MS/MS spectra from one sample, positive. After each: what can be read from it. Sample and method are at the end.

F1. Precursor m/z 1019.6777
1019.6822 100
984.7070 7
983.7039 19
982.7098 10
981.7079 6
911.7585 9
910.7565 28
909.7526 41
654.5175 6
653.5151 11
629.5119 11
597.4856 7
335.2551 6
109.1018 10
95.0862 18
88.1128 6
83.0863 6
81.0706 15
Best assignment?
Neutral losses: HCl to 983.7039. Low-mass fragments fit 109.1018 C8H13+, 95.0862 C7H11+, 88.1128 C5H14N+, 83.0863 C6H11+, 81.0706 C6H9+. Formula: undetermined. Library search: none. Observed at 948 s.

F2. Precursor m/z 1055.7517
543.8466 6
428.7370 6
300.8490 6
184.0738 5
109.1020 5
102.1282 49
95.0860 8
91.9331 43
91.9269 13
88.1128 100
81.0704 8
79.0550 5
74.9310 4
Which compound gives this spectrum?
Low-mass fragments fit 102.1282 C6H16N+, 95.0860 C7H11+, 88.1128 C5H14N+, 81.0704 C6H9+, 79.0550 C6H7+. Formula: undetermined. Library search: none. Observed at 948 s.

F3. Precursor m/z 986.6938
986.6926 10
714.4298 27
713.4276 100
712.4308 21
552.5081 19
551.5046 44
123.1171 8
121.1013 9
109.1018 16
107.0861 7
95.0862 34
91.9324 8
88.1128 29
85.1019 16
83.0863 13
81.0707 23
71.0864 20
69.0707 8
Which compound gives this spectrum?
Low-mass fragments fit 109.1018 C8H13+, 107.0861 C8H11+, 95.0862 C7H11+, 88.1128 C5H14N+, 85.1019 C6H13+, 83.0863 C6H11+, 81.0707 C6H9+, 71.0864 C5H11+, 69.0707 C5H9+. Formula: undetermined. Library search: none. Observed at 948 s.

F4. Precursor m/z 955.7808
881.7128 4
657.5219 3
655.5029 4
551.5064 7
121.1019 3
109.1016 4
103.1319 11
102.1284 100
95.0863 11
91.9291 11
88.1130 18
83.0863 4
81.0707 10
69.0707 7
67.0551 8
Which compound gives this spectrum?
Low-mass fragments fit 102.1284 C6H16N+, 95.0863 C7H11+, 88.1130 C5H14N+, 81.0707 C6H9+, 69.0707 C5H9+, 67.0551 C5H7+. Formula: undetermined. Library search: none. Observed at 948 s.

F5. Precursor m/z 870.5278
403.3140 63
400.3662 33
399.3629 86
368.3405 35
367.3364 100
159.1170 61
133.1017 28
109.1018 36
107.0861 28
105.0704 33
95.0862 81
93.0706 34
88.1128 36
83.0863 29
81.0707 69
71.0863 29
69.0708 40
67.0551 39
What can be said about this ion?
Best ion formula, uncertain: C47H78NNaO10P+. This ion alone may not settle the call. Confidence 0.70. Observed at 949 s.
Assigned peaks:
- 159.1170 = C12H15+
- 133.1017 = C10H13+
- 109.1018 = C8H13+
- 107.0861 = C8H11+
- 105.0704 = C8H9+
- 95.0862 = C7H11+
- 93.0706 = C7H9+
- 88.1128 = C5H14N+
- 83.0863 = C6H11+
- 81.0707 = C6H9+
- 71.0863 = C5H11+
- 69.0708 = C5H9+
- 67.0551 = C5H7+

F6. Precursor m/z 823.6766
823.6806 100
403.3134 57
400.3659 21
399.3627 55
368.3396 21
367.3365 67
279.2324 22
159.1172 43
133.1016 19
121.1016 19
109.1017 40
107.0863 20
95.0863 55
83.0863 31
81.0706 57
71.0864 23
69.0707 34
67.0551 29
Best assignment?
Best ion formula, uncertain: C51H92NaO6+. Observed at 950 s.
Assigned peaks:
- 823.6806 = precursor
- 159.1172 = C12H15+
- 133.1016 = C10H13+
- 121.1016 = C9H13+
- 109.1017 = C8H13+
- 107.0863 = C8H11+
- 95.0863 = C7H11+
- 83.0863 = C6H11+
- 81.0706 = C6H9+
- 71.0864 = C5H11+
- 69.0707 = C5H9+
- 67.0551 = C5H7+

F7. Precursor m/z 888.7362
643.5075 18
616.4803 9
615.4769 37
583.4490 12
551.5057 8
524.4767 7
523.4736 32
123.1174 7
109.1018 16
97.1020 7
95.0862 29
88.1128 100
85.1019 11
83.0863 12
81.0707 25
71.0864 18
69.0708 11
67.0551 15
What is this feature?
Low-mass fragments fit 123.1174 C9H15+, 109.1018 C8H13+, 97.1020 C7H13+, 95.0862 C7H11+, 88.1128 C5H14N+, 85.1019 C6H13+, 83.0863 C6H11+, 81.0707 C6H9+, 71.0864 C5H11+, 69.0708 C5H9+, 67.0551 C5H7+. Formula: undetermined. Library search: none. Observed at 950 s.

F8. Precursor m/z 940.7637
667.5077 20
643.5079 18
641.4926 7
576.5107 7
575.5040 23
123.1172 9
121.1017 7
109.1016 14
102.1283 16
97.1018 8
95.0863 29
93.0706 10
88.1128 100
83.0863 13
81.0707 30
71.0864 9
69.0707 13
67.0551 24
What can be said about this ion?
Low-mass fragments fit 121.1017 C9H13+, 109.1016 C8H13+, 102.1283 C6H16N+, 97.1018 C7H13+, 95.0863 C7H11+, 93.0706 C7H9+, 88.1128 C5H14N+, 83.0863 C6H11+, 81.0707 C6H9+, 71.0864 C5H11+, 69.0707 C5H9+, 67.0551 C5H7+. Formula: undetermined. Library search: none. Observed at 950 s.

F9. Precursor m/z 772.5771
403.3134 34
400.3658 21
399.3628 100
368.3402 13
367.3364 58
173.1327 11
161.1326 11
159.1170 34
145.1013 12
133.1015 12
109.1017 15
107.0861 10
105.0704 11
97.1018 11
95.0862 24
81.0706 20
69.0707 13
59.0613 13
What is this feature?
Low-mass fragments fit 109.1017 C8H13+, 107.0861 C8H11+, 105.0704 C8H9+, 97.1018 C7H13+, 95.0862 C7H11+, 81.0706 C6H9+, 69.0707 C5H9+, 59.0613 C2H7N2+. Formula: undetermined. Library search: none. Observed at 951 s.

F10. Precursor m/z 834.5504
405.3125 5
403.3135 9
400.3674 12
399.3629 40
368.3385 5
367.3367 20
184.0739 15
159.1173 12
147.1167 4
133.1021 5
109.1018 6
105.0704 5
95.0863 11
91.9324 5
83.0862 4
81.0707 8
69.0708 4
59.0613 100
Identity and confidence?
Low-mass fragments fit 109.1018 C8H13+, 95.0863 C7H11+, 81.0707 C6H9+, 59.0613 C2H7N2+. Formula: undetermined. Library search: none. Observed at 951 s.

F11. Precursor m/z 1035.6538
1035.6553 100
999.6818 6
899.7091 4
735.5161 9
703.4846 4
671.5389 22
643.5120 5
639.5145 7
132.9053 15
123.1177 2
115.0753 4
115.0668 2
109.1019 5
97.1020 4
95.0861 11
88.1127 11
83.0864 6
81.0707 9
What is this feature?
Neutral losses: HCl to 999.6818. Low-mass fragments fit 123.1177 C9H15+, 109.1019 C8H13+, 97.1020 C7H13+, 95.0861 C7H11+, 88.1127 C5H14N+, 83.0864 C6H11+, 81.0707 C6H9+. Formula: undetermined. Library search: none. Observed at 951 s.

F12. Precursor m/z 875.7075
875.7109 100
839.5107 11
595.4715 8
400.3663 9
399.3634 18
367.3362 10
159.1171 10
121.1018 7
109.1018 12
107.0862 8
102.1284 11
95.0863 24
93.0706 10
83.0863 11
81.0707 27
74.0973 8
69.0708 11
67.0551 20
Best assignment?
Ion C55H96NaO6+, likely [M+Na]+ of C55H96O6; structure open. Class: Glycerolipids. A better scan would help confirm this. Confidence 0.85. Observed at 952 s.
Assigned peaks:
- 875.7109 = precursor
- 159.1171 = C12H15+
- 121.1018 = C9H13+
- 109.1018 = C8H13+
- 107.0862 = C8H11+
- 95.0863 = C7H11+
- 93.0706 = C7H9+
- 83.0863 = C6H11+
- 81.0707 = C6H9+
- 69.0708 = C5H9+
- 67.0551 = C5H7+

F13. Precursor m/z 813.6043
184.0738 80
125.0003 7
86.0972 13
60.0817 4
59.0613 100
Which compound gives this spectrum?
Low-mass fragments fit 86.0972 C5H12N+, 59.0613 C2H7N2+. Formula: undetermined. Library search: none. Observed at 952 s.

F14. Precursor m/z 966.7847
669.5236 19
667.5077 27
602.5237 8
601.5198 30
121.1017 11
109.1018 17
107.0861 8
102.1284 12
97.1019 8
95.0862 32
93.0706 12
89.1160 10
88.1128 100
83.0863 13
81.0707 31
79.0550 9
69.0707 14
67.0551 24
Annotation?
Best ion formula, uncertain: C59H109KNO6+. This ion alone may not settle the call. Confidence 0.59. Observed at 952 s.
Assigned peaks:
- 669.5236 = C41H74KO4+
- 667.5077 = C41H72KO4+
- 601.5198 = C39H69O4+
- 121.1017 = C9H13+
- 109.1018 = C8H13+
- 107.0861 = C8H11+
- 102.1284 = C6H16N+
- 97.1019 = C7H13+
- 95.0862 = C7H11+
- 93.0706 = C7H9+
- 88.1128 = C5H14N+
- 83.0863 = C6H11+
- 81.0707 = C6H9+
- 79.0550 = C6H7+
- 69.0707 = C5H9+
- 67.0551 = C5H7+

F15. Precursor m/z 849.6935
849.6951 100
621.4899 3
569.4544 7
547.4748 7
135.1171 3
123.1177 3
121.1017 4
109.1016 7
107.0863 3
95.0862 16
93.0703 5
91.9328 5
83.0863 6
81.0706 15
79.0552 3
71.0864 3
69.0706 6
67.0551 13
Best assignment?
Best ion formula, uncertain: C53H94NaO6+. Observed at 953 s.
Assigned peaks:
- 849.6951 = precursor
- 621.4899 = C39H66NaO4+
- 135.1171 = C10H15+
- 123.1177 = C9H15+
- 121.1017 = C9H13+
- 109.1016 = C8H13+
- 107.0863 = C8H11+
- 95.0862 = C7H11+
- 93.0703 = C7H9+
- 83.0863 = C6H11+
- 81.0706 = C6H9+
- 79.0552 = C6H7+
- 71.0864 = C5H11+
- 69.0706 = C5H9+
- 67.0551 = C5H7+

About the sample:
Sample origin: Homo sapiens
Acquired on: Q-Exactive
Preparation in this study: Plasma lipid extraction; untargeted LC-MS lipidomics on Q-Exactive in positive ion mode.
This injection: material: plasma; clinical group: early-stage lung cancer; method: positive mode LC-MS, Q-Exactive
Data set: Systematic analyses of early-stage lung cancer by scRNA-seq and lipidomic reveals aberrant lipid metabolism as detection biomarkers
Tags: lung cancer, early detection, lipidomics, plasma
